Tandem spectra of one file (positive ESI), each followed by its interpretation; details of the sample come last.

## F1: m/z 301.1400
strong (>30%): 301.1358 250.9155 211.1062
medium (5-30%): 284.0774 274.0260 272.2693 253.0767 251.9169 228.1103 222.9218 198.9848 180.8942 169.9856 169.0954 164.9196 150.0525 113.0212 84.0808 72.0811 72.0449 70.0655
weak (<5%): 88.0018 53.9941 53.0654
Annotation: By mass alone: 84.0808 C5H10N+, 72.0811 C4H10N+, 72.0449 C3H6NO+, 70.0655 C4H8N+. Retention 0.2 min.

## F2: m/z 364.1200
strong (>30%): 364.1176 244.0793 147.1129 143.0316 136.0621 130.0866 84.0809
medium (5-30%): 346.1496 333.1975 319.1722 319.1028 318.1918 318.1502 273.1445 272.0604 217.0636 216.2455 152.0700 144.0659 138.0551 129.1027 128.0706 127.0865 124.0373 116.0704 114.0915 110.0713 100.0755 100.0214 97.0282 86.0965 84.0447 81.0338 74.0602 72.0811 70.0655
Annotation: By mass alone: 147.1129 C6H15N2O2+, 144.0659 C6H10NO3+, 138.0551 C7H8NO2+, 136.0621 C5H6N5+, 130.0866 C6H12NO2+, 129.1027 C6H13N2O+, 128.0706 C6H10NO2+, 127.0865 C6H11N2O+, 116.0704 C5H10NO2+, 114.0915 C6H12NO+, 110.0713 C5H8N3+, 86.0965 C5H12N+, 84.0809 C5H10N+, 84.0447 C4H6NO+, 81.0338 C5H5O+, 74.0602 C3H8NO+, 72.0811 C4H10N+, 70.0655 C4H8N+. Possible markers: 136.0621 (protonated adenine), 84.0809 (lysine or pipecolate immonium), 70.0655 (proline immonium). Retention 0.3 min.

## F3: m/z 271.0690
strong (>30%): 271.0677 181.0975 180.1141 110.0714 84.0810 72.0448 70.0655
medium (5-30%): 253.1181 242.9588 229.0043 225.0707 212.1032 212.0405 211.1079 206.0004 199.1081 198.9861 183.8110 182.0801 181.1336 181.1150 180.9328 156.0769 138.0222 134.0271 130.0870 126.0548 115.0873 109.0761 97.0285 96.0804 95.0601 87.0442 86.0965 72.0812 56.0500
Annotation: By mass alone: 156.0769 C6H10N3O2+, 130.0870 C6H12NO2+, 115.0873 C5H11N2O+, 110.0714 C5H8N3+, 109.0761 C6H9N2+, 97.0285 C5H5O2+, 96.0804 C6H10N+, 95.0601 C5H7N2+, 87.0442 C4H7O2+, 86.0965 C5H12N+, 84.0810 C5H10N+, 72.0812 C4H10N+, 72.0448 C3H6NO+, 70.0655 C4H8N+, 56.0500 C3H6N+. Possible markers: 110.0714 (histidine immonium), 86.0965 (leucine or isoleucine immonium), 84.0810 (lysine or pipecolate immonium). Retention 0.3 min.

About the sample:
Organism: Mus musculus
Mass spectrometer: Q Exactive
Preparation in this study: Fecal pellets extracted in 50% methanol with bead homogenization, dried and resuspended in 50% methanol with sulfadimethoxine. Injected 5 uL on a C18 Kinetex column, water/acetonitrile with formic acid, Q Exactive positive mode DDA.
Latitude and longitude as deposited: 40.10 N, 107.25 W
Strain: C57BL/6N
Material: feces
Time: day -1
Method: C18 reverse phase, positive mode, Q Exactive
Setting: normal light:dark cycle
Treatment: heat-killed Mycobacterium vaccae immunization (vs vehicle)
Social defeat: SD
Project: ONR Primary - Stool
